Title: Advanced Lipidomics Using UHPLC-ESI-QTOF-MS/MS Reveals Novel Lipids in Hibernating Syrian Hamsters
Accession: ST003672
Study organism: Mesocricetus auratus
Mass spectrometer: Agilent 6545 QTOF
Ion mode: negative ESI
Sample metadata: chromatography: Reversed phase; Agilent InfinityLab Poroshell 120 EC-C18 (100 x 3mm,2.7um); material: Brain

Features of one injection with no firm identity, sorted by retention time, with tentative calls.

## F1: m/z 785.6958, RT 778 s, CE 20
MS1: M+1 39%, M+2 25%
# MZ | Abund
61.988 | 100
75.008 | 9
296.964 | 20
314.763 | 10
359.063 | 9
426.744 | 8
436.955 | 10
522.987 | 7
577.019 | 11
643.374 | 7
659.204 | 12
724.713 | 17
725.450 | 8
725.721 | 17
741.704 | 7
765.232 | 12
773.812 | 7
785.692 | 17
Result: No formula scored well. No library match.

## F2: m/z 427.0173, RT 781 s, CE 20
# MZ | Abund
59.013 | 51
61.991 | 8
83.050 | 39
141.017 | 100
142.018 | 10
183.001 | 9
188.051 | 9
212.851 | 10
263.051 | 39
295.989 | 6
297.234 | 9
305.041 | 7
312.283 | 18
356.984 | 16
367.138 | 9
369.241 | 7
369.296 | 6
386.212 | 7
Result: Probably not a sample metabolite as such: salt cluster ion, C10H16O11Na5-. This scan alone may not settle the call. Confidence 0.86.

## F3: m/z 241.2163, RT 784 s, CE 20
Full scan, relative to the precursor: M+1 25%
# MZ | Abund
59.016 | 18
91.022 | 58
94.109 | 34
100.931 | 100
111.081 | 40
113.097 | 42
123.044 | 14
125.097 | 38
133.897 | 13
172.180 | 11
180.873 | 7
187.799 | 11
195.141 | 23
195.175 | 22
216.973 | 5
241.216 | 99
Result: Best ion formula, uncertain: C15H29O2-. This scan alone may not settle the call. Much of the strong signal is not assigned to this ion.
